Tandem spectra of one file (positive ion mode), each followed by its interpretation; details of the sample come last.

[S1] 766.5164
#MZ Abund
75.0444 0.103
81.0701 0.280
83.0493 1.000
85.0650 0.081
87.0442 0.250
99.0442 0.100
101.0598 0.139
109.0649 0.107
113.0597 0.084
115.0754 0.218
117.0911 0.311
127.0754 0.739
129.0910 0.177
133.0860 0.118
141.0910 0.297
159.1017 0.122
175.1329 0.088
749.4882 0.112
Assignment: Precursor loses NH3 to 749.4882. By mass alone: 159.1017 C8H15O3+, 141.0910 C8H13O2+, 133.0860 C6H13O3+, 129.0910 C7H13O2+, 127.0754 C7H11O2+, 117.0911 C6H13O2+, 115.0754 C6H11O2+, 113.0597 C6H9O2+, 109.0649 C7H9O+, 101.0598 C5H9O2+, 99.0442 C5H7O2+, 87.0442 C4H7O2+, 85.0650 C5H9O+, 83.0493 C5H7O+, 81.0701 C6H9+, 75.0444 C3H7O2+. Elutes at 6.6 min.

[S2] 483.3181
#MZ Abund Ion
75.0444 0.065 C3H7O2+
81.0701 0.148 C6H9+
83.0493 1.000 C5H7O+
85.0650 0.075 C5H9O+
87.0442 0.177 C4H7O2+
97.0649 0.064 C6H9O+
99.0441 0.058 C5H7O2+
101.0598 0.109 C5H9O2+
109.0649 0.071 C7H9O+
113.0597 0.067 C6H9O2+
115.0754 0.126 C6H11O2+
117.0910 0.102 C6H13O2+
127.0754 0.371 C7H11O2+
129.0910 0.103 C7H13O2+
141.0910 0.196 C8H13O2+
159.1016 0.056 C8H15O3+
194.1177 0.057
483.3174 0.094 C23H47O10+ (precursor)
Assignment: Best ion formula, uncertain: C23H47O10+. This ion alone may not settle the call. Elutes at 6.5 min.

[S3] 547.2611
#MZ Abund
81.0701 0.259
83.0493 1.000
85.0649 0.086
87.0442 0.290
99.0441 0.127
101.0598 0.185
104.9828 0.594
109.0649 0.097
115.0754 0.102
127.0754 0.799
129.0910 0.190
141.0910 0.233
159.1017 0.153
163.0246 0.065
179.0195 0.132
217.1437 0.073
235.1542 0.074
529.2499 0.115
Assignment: Tentative formulas, best first: C23H47O10S2+, score 0.71. Top candidate: [M+H]+ of C23H46O10S2. Under C23H47O10S2+: main product ions: 529.2499 C23H45O9S2+, 217.1437 C11H21O4+, 159.1017 C8H15O3+, 141.0910 C8H13O2+, 129.0910 C7H13O2+, 127.0754 C7H11O2+, 115.0754 C6H11O2+, 109.0649 C7H9O+, 101.0598 C5H9O2+, 99.0441 C5H7O2+, 87.0442 C4H7O2+, 85.0649 C5H9O+, 83.0493 C5H7O+, 81.0701 C6H9+. Precursor loses H2O to 529.2499. Elutes at 6.8 min.

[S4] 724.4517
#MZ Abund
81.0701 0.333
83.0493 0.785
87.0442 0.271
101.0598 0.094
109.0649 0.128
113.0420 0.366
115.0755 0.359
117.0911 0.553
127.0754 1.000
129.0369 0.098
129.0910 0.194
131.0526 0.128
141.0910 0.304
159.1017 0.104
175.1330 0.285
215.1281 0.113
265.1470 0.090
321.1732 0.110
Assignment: By mass alone: 159.1017 C8H15O3+, 141.0910 C8H13O2+, 129.0910 C7H13O2+, 127.0754 C7H11O2+, 117.0911 C6H13O2+, 115.0755 C6H11O2+, 109.0649 C7H9O+, 101.0598 C5H9O2+, 87.0442 C4H7O2+, 83.0493 C5H7O+, 81.0701 C6H9+. Elutes at 6.5 min.

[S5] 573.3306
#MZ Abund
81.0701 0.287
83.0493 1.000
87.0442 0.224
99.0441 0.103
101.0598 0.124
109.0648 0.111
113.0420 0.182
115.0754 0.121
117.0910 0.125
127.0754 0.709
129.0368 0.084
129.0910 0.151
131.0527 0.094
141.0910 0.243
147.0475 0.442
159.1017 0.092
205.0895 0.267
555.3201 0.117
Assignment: Tentative formulas, best first: C26H53O11S+, score 0.85. Top candidate: [M+H]+ of C26H52O11S. Under C26H53O11S+: main product ions: 555.3201 C26H51O10S+, 205.0895 C9H17O3S+, 159.1017 C8H15O3+, 147.0475 C6H11O2S+, 141.0910 C8H13O2+, 131.0527 C6H11OS+, 129.0910 C7H13O2+, 129.0368 C6H9OS+, 127.0754 C7H11O2+, 117.0910 C6H13O2+, 115.0754 C6H11O2+, 113.0420 C6H9S+, 109.0648 C7H9O+, 101.0598 C5H9O2+, 99.0441 C5H7O2+, 87.0442 C4H7O2+, 83.0493 C5H7O+, 81.0701 C6H9+. Precursor loses H2O to 555.3201. Elutes at 6.5 min.

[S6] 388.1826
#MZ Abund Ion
89.0057 0.101 C3H5OS+
97.0649 0.039
99.0805 0.022
104.9828 1.000
115.0754 0.204 C6H11O2+
117.0910 0.425 C6H13O2+
122.9933 0.065
145.0317 0.025
161.0090 0.090
163.0246 0.042
173.1173 0.048 C9H17O3+
175.1329 0.083 C9H19O3+
179.0195 0.280 C6H11O2S2+
193.1435 0.112 C9H21O4+
237.0615 0.084
295.1035 0.035
353.1453 0.636 C15H29O5S2+
371.1558 0.260 C15H31O6S2+
Assignment: Likely formula C15H30O6S2 ([M+NH4]+, ion C15H34NO6S2+). Elutes at 6.5 min.

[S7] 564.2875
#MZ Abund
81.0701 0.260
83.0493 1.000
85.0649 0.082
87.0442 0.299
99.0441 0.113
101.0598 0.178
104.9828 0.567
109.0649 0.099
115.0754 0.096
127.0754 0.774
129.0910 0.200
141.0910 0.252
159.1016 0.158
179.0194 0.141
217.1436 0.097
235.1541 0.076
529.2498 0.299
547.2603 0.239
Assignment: Tentative formulas, best first: C30H43N3NaO4S+, score 0.42. Precursor loses NH3 to 547.2603, H2O + NH3 to 529.2498. By mass alone: 159.1016 C8H15O3+, 141.0910 C8H13O2+, 129.0910 C7H13O2+, 127.0754 C7H11O2+, 115.0754 C6H11O2+, 109.0649 C7H9O+, 101.0598 C5H9O2+, 99.0441 C5H7O2+, 87.0442 C4H7O2+, 85.0649 C5H9O+, 83.0493 C5H7O+, 81.0701 C6H9+. Elutes at 6.7 min.

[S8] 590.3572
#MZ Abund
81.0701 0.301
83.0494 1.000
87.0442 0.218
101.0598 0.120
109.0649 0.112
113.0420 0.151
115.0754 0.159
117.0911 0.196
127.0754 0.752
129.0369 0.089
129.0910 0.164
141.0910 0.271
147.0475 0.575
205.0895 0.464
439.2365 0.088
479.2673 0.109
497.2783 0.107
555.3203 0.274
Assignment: Tentative formulas, best first: C26H56NO11S+, score 0.15. Precursor loses H2O + NH3 to 555.3203. By mass alone: 141.0910 C8H13O2+, 129.0910 C7H13O2+, 127.0754 C7H11O2+, 117.0911 C6H13O2+, 115.0754 C6H11O2+, 109.0649 C7H9O+, 101.0598 C5H9O2+, 87.0442 C4H7O2+, 83.0494 C5H7O+, 81.0701 C6H9+. Elutes at 6.5 min.

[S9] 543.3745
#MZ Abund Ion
79.0545 0.035
81.0701 0.262 C6H9+
83.0493 1.000 C5H7O+
85.0286 0.040
85.0649 0.084 C5H9O+
87.0442 0.222 C4H7O2+
99.0441 0.089 C5H7O2+
101.0598 0.128 C5H9O2+
109.0649 0.084 C7H9O+
111.0805 0.045 C7H11O+
115.0754 0.049 C6H11O2+
117.0910 0.100 C6H13O2+
127.0754 0.659 C7H11O2+
129.0910 0.177 C7H13O2+
141.0910 0.269 C8H13O2+
159.1017 0.098 C8H15O3+
217.1436 0.051 C11H21O4+
275.1854 0.036
Assignment: Best ion formula, uncertain: C26H55O11+. Elutes at 6.6 min.

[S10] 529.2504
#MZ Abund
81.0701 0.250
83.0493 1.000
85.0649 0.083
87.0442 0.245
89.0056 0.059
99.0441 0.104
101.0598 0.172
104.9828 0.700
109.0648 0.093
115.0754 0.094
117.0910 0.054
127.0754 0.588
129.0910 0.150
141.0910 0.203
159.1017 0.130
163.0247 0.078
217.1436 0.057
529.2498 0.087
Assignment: By mass alone: 159.1017 C8H15O3+, 141.0910 C8H13O2+, 129.0910 C7H13O2+, 127.0754 C7H11O2+, 117.0910 C6H13O2+, 115.0754 C6H11O2+, 109.0648 C7H9O+, 101.0598 C5H9O2+, 99.0441 C5H7O2+, 87.0442 C4H7O2+, 85.0649 C5H9O+, 83.0493 C5H7O+, 81.0701 C6H9+. Elutes at 6.6 min.

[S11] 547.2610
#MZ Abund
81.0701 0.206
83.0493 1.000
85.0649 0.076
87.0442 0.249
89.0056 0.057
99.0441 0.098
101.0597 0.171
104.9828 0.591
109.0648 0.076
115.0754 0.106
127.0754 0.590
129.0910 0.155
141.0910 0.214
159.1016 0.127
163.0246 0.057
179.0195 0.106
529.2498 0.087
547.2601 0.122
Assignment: Tentative formulas, best first: C23H47O10S2+, score 0.75. Top candidate: [M+H]+ of C23H46O10S2. Under C23H47O10S2+: assigned ions: 529.2498 C23H45O9S2+, 159.1016 C8H15O3+, 141.0910 C8H13O2+, 129.0910 C7H13O2+, 127.0754 C7H11O2+, 115.0754 C6H11O2+, 109.0648 C7H9O+, 101.0597 C5H9O2+, 99.0441 C5H7O2+, 89.0056 C3H5OS+, 87.0442 C4H7O2+, 85.0649 C5H9O+, 83.0493 C5H7O+, 81.0701 C6H9+. Elutes at 6.6 min.

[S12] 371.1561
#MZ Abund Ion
75.0444 0.022
89.0057 0.130 C3H5OS+
97.0650 0.043 C6H9O+
99.0805 0.022
104.9828 1.000
115.0754 0.161 C6H11O2+
117.0910 0.311 C6H13O2+
122.9932 0.064
145.0317 0.022
161.0091 0.074
163.0246 0.035
173.1173 0.023
175.1330 0.040 C9H19O3+
179.0195 0.148 C6H11O2S2+
193.1435 0.051 C9H21O4+
237.0615 0.037
353.1452 0.142 C15H29O5S2+
371.1557 0.082 C15H31O6S2+ (precursor)
Assignment: Likely formula C15H30O6S2 ([M+H]+, ion C15H31O6S2+). Elutes at 6.5 min.

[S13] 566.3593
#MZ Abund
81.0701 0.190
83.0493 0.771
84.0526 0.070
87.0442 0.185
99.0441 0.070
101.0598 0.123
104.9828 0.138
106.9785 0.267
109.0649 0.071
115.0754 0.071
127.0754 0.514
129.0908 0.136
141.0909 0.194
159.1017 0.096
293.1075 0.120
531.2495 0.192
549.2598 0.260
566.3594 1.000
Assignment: By mass alone: 159.1017 C8H15O3+, 141.0909 C8H13O2+, 129.0908 C7H13O2+, 127.0754 C7H11O2+, 115.0754 C6H11O2+, 109.0649 C7H9O+, 101.0598 C5H9O2+, 99.0441 C5H7O2+, 87.0442 C4H7O2+, 83.0493 C5H7O+, 81.0701 C6H9+. Elutes at 6.6 min.

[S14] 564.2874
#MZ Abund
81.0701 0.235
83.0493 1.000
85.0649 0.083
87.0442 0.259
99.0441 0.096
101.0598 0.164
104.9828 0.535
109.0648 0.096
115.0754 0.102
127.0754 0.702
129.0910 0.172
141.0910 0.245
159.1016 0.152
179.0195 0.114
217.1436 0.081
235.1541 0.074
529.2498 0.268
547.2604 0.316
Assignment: Tentative formulas, best first: C30H43N3NaO4S+, score 0.45. Precursor loses NH3 to 547.2604, H2O + NH3 to 529.2498. By mass alone: 159.1016 C8H15O3+, 141.0910 C8H13O2+, 129.0910 C7H13O2+, 127.0754 C7H11O2+, 115.0754 C6H11O2+, 109.0648 C7H9O+, 101.0598 C5H9O2+, 99.0441 C5H7O2+, 87.0442 C4H7O2+, 85.0649 C5H9O+, 83.0493 C5H7O+, 81.0701 C6H9+. Elutes at 6.6 min.

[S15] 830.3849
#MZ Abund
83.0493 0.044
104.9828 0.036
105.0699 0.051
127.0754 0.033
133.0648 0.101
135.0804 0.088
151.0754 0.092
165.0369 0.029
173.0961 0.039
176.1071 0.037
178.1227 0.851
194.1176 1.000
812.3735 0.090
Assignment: By mass alone: 135.0804 C9H11O+, 105.0699 C8H9+. Elutes at 6.4 min.

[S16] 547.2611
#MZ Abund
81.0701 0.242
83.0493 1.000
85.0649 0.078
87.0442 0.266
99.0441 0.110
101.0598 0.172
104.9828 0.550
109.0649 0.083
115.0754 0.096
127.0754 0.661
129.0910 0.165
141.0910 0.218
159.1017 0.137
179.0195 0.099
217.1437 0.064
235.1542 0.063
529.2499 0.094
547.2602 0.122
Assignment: Tentative formulas, best first: C23H47O10S2+, score 0.80. Top candidate: [M+H]+ of C23H46O10S2. Under C23H47O10S2+: peaks explained: 529.2499 C23H45O9S2+, 217.1437 C11H21O4+, 159.1017 C8H15O3+, 141.0910 C8H13O2+, 129.0910 C7H13O2+, 127.0754 C7H11O2+, 115.0754 C6H11O2+, 109.0649 C7H9O+, 101.0598 C5H9O2+, 99.0441 C5H7O2+, 87.0442 C4H7O2+, 85.0649 C5H9O+, 83.0493 C5H7O+, 81.0701 C6H9+. Elutes at 6.7 min.

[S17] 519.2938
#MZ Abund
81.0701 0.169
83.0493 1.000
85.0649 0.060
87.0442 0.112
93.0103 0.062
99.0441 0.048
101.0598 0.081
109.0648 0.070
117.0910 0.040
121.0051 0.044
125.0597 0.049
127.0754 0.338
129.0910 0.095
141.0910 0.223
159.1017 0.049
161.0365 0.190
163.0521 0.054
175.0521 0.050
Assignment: Tentative formulas, best first: C27H44NaO8+, score 0.15; C22H48O11P+, score 0.11. By mass alone: 141.0910 C8H13O2+, 129.0910 C7H13O2+, 127.0754 C7H11O2+, 109.0648 C7H9O+, 101.0598 C5H9O2+, 87.0442 C4H7O2+, 85.0649 C5H9O+, 83.0493 C5H7O+, 81.0701 C6H9+. Elutes at 6.7 min.

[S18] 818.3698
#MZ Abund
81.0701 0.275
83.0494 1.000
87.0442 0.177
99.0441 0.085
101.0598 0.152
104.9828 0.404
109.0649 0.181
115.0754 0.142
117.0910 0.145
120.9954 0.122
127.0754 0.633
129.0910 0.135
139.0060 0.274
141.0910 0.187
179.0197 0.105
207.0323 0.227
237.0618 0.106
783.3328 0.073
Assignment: By mass alone: 141.0910 C8H13O2+, 129.0910 C7H13O2+, 127.0754 C7H11O2+, 117.0910 C6H13O2+, 115.0754 C6H11O2+, 109.0649 C7H9O+, 101.0598 C5H9O2+, 99.0441 C5H7O2+, 87.0442 C4H7O2+, 83.0494 C5H7O+, 81.0701 C6H9+. Elutes at 6.8 min.

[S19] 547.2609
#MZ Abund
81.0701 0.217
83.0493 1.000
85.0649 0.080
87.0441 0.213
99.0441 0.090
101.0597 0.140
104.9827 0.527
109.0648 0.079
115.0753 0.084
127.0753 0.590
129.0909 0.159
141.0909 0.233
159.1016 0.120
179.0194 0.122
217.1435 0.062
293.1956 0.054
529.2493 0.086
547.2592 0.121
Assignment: Tentative formulas, best first: C23H47O10S2+, score 0.76. Top candidate: [M+H]+ of C23H46O10S2. Under C23H47O10S2+: peaks explained: 529.2493 C23H45O9S2+, 293.1956 C14H29O6+, 217.1435 C11H21O4+, 159.1016 C8H15O3+, 141.0909 C8H13O2+, 129.0909 C7H13O2+, 127.0753 C7H11O2+, 115.0753 C6H11O2+, 109.0648 C7H9O+, 101.0597 C5H9O2+, 99.0441 C5H7O2+, 87.0441 C4H7O2+, 85.0649 C5H9O+, 83.0493 C5H7O+, 81.0701 C6H9+. Elutes at 6.5 min.

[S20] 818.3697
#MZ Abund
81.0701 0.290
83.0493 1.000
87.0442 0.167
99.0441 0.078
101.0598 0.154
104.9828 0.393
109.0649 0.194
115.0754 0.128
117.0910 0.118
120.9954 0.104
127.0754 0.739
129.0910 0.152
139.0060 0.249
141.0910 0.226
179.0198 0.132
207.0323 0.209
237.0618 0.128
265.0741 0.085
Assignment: By mass alone: 141.0910 C8H13O2+, 129.0910 C7H13O2+, 127.0754 C7H11O2+, 117.0910 C6H13O2+, 115.0754 C6H11O2+, 109.0649 C7H9O+, 101.0598 C5H9O2+, 99.0441 C5H7O2+, 87.0442 C4H7O2+, 83.0493 C5H7O+, 81.0701 C6H9+. Elutes at 6.7 min.

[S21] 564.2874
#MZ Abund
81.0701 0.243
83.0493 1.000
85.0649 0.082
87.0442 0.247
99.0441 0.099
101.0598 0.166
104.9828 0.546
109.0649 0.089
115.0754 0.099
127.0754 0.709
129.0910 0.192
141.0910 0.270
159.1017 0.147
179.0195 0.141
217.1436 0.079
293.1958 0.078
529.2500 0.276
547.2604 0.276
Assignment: Tentative formulas, best first: C30H43N3NaO4S+, score 0.45. Precursor loses NH3 to 547.2604, H2O + NH3 to 529.2500. By mass alone: 159.1017 C8H15O3+, 141.0910 C8H13O2+, 129.0910 C7H13O2+, 127.0754 C7H11O2+, 115.0754 C6H11O2+, 109.0649 C7H9O+, 101.0598 C5H9O2+, 99.0441 C5H7O2+, 87.0442 C4H7O2+, 85.0649 C5H9O+, 83.0493 C5H7O+, 81.0701 C6H9+. Elutes at 6.5 min.

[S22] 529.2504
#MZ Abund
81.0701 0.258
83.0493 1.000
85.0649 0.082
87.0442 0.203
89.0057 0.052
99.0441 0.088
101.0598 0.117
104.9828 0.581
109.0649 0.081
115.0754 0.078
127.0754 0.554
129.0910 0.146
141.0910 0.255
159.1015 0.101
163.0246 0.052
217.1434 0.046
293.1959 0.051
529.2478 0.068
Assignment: By mass alone: 159.1015 C8H15O3+, 141.0910 C8H13O2+, 129.0910 C7H13O2+, 127.0754 C7H11O2+, 115.0754 C6H11O2+, 109.0649 C7H9O+, 101.0598 C5H9O2+, 99.0441 C5H7O2+, 87.0442 C4H7O2+, 85.0649 C5H9O+, 83.0493 C5H7O+, 81.0701 C6H9+. Elutes at 6.5 min.

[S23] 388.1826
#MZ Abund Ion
89.0056 0.082 C3H5OS+
97.0649 0.026
104.9828 1.000
115.0754 0.149 C6H11O2+
117.0910 0.337 C6H13O2+
122.9933 0.045
145.0319 0.038
161.0090 0.070
163.0245 0.035
173.1173 0.039
175.1329 0.070 C9H19O3+
179.0195 0.432 C6H11O2S2+
181.0351 0.035
193.1434 0.092 C9H21O4+
237.0612 0.180
295.1032 0.088 C12H23O4S2+
353.1453 0.559 C15H29O5S2+
371.1556 0.172 C15H31O6S2+
Assignment: Likely formula C15H30O6S2 ([M+NH4]+, ion C15H34NO6S2+). Elutes at 6.6 min.

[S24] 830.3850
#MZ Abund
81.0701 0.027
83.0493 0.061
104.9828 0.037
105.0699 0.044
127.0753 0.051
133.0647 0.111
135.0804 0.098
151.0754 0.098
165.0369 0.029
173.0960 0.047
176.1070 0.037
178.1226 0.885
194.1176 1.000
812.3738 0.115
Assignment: Precursor loses H2O to 812.3738. By mass alone: 135.0804 C9H11O+, 127.0753 C7H11O2+, 83.0493 C5H7O+. Elutes at 6.6 min.

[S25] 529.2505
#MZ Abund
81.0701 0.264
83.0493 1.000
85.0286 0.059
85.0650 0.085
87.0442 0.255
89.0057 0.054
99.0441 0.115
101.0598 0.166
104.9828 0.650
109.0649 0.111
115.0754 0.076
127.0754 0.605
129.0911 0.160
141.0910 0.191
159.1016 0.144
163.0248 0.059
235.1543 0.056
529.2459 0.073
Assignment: By mass alone: 159.1016 C8H15O3+, 141.0910 C8H13O2+, 129.0911 C7H13O2+, 127.0754 C7H11O2+, 115.0754 C6H11O2+, 109.0649 C7H9O+, 101.0598 C5H9O2+, 99.0441 C5H7O2+, 87.0442 C4H7O2+, 85.0650 C5H9O+, 85.0286 C4H5O2+, 83.0493 C5H7O+, 81.0701 C6H9+. Elutes at 6.8 min.

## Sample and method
Source given for the study: environmental samples
Acquired on: Q Exactive
Study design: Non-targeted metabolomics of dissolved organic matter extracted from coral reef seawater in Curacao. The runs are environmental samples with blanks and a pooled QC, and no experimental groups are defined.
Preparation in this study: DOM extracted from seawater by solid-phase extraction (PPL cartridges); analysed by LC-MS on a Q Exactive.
Setting: coral reef
Method: Q Exactive LC-MS
Material: coral reef seawater dissolved organic matter
Extract: solid-phase extraction (PPL)
Title: DOM - Curacao Coral Reef
Accession: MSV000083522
